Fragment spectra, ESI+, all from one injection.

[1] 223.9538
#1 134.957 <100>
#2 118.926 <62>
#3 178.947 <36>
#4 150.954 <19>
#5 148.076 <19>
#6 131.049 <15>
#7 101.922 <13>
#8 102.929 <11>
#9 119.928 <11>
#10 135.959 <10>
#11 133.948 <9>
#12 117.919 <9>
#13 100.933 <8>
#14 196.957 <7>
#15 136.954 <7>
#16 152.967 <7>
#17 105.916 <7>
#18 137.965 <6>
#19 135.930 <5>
Reads as inorganic or metal-containing ion. Estimated probability 0.80. Retention time: 0.5 min.

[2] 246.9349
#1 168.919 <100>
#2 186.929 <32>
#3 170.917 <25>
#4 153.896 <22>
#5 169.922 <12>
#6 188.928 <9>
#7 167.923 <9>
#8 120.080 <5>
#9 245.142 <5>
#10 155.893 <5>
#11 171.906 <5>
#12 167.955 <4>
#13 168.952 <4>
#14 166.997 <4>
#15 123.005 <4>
Reads as inorganic or metal-containing ion. Estimated probability 0.80. Retention time: 0.7 min.

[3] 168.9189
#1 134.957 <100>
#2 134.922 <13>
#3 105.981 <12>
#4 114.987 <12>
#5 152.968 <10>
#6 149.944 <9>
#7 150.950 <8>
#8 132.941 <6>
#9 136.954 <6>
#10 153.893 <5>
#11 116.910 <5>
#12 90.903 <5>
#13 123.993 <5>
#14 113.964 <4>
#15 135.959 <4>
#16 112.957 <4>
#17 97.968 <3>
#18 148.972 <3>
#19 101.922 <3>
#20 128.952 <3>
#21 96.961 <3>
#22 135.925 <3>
Reads as inorganic or metal-containing ion. Estimated probability 0.80. Retention time: 0.9 min.

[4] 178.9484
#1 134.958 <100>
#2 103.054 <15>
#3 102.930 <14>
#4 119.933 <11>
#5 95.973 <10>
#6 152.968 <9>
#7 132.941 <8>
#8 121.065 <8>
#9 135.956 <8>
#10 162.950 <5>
Reads as inorganic or metal-containing ion. Estimated probability 0.80. Retention time: 1.8 min.

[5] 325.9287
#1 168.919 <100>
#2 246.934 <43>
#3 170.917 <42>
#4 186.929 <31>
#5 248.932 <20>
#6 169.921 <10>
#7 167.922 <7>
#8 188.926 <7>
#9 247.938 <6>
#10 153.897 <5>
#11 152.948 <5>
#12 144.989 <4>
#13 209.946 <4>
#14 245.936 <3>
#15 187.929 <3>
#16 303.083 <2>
Reads as inorganic or metal-containing ion. Estimated probability 0.80. Retention time: 3.2 min.

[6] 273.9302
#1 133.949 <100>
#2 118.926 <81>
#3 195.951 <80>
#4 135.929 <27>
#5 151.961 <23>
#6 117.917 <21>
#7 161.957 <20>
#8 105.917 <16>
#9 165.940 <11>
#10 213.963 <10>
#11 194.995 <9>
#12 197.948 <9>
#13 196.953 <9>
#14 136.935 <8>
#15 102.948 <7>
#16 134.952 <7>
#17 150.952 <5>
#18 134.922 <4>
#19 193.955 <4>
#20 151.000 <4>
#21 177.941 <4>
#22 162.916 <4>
Reads as inorganic or metal-containing ion. Estimated probability 0.80. Retention time: 3.6 min.

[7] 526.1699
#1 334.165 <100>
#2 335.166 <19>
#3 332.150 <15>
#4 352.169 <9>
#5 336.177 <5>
Ranked ion formulas (unconfirmed): C22H28N3O12+ (score 0.14, explains 100%). Retention time: 4.0 min.

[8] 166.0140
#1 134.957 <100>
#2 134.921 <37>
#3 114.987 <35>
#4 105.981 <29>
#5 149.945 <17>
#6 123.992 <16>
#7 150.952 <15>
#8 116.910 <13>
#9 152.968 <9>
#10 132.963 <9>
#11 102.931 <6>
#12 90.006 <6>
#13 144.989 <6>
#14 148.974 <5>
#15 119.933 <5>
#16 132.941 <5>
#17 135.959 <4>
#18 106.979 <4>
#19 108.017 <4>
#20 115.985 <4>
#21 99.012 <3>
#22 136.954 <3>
Reads as inorganic or metal-containing ion. Estimated probability 0.80. Retention time: 4.3 min.

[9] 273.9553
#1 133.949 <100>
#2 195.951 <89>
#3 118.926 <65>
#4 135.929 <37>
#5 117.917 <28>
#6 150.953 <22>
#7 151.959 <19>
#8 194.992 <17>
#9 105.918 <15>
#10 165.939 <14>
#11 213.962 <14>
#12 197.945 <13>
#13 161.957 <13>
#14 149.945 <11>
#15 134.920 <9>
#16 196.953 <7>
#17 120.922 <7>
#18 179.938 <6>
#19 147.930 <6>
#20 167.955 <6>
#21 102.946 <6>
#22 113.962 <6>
Reads as inorganic or metal-containing ion. Estimated probability 0.80. Retention time: 4.4 min.

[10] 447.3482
#1 149.025 <100> <C8H5O3+>
#2 141.165 <10> <C10H21+>
#3 445.274 <7>
#4 150.028 <7>
#5 167.036 <5> <C8H7O4+>
[M+H]+ of C28H46O4; a weak lead is CC(CCC(=O)OCC=CCO)C1CCC2C3CCC4CC(O)CCC4(C)C3CCC12C or something close to it. Estimated probability 0.52. Retention time: 4.5 min.

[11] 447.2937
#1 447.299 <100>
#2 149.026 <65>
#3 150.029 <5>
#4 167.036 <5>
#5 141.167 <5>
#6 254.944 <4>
Small ions: 141.167 C10H21+. Ranked ion formulas (unconfirmed): C21H44NaO8+ (score 0.15, explains 89%). Retention time: 5.8 min.

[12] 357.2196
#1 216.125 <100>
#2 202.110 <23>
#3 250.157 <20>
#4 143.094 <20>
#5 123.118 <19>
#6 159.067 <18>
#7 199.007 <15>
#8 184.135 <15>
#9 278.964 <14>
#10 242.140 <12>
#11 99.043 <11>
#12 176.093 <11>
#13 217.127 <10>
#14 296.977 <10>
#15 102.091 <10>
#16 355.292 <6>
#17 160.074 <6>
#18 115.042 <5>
Likely magnesium adduct ion: MgC17H34N2O2Cl+. Estimated probability 0.51. Retention time: 7.2 min.

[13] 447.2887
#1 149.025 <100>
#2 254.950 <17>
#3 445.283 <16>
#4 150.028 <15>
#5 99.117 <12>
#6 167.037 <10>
Small ions: 99.117 C7H15+. Ranked ion formulas (unconfirmed): C25H39N2O5+ (score 0.14, explains 71%). Retention time: 11.7 min.

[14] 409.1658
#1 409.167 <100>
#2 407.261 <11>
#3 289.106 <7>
Composition C22H26NaO6+; not identified further. Another ion of the same compound would help confirm this. Retention time: 14.3 min.

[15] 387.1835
#1 105.070 <100> <C8H9+>
#2 106.074 <10>
#3 121.066 <3>
#4 103.055 <3>
#5 119.050 <3>
[M+H]+ of C22H26O6; best candidate, uncertain: Cc1ccc(C2OC3COC(c4ccc(C)cc4)OC3C(C(O)CO)O2)cc1. Estimated probability 0.51. Retention time: 14.3 min.
Possible structures for C22H26O6 [M+H]+ (probability): Cc1ccc(C2OC3COC(c4ccc(C)cc4)OC3C(C(O)CO)O2)cc1 0.51; Cc1ccc(C2OCC(C3OC(c4ccc(C)cc4)OC3C(O)CO)O2)cc1 0.05; Cc1ccc(C2OCC(C(O)C(O)C3COC(c4ccc(C)cc4)O3)O2)cc1 0.04; other 0.40

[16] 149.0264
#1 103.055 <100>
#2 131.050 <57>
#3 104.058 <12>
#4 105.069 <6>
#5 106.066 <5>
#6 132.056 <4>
Tentative composition C8H5O3+. Much of the strong signal is not assigned to this ion. Retention time: 14.7 min.

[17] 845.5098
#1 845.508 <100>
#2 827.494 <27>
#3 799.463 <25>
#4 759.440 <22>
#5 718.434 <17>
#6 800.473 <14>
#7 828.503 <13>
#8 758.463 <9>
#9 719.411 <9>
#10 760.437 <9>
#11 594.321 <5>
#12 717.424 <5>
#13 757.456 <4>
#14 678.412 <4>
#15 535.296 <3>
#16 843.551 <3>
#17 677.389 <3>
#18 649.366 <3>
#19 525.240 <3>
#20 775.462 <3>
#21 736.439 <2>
Neutral losses: H2O to 827.494, C2H6O to 799.463. Retention time: 20.5 min.

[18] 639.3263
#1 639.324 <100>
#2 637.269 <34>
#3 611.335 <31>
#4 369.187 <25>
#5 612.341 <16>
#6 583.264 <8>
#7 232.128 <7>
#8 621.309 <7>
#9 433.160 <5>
Neutral losses: CO to 611.335, C4H8 to 583.264. Retention time: 21.4 min.

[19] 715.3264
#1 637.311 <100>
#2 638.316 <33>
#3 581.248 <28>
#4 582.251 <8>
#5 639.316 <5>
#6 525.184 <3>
Not annotated. Retention time: 22.5 min.

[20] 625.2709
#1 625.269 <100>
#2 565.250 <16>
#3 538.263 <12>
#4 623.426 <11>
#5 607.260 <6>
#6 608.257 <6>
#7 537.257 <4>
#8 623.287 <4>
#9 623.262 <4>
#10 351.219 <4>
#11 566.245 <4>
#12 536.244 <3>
Neutral losses: H2O to 607.260, C2H4O2 to 565.250. Retention time: 23.0 min.

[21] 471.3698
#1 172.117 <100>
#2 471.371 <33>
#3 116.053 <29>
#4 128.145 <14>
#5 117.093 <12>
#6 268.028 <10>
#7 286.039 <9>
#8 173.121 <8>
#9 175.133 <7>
Small ions: 128.145 C8H18N+, 117.093 C6H13O2+. Retention time: 24.6 min.

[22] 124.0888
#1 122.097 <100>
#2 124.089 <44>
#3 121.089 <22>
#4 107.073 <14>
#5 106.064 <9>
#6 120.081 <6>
Tentative composition C6H10N3+. Retention time: 28.3 min.

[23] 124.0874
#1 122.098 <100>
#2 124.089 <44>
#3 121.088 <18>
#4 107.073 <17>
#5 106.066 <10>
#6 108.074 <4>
No annotation. Retention time: 28.4 min.

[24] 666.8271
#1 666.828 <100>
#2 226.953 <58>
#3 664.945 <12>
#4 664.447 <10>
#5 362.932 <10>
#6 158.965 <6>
Reads as inorganic or metal-containing ion. Estimated probability 0.80. Retention time: 28.8 min.

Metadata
Sample origin: Desmonostoc sp.
MS platform: impact
Strain: Cc2 (strain 142)
Fraction: BB4
Data set: Fractionation of strain 142 and 5
MassIVE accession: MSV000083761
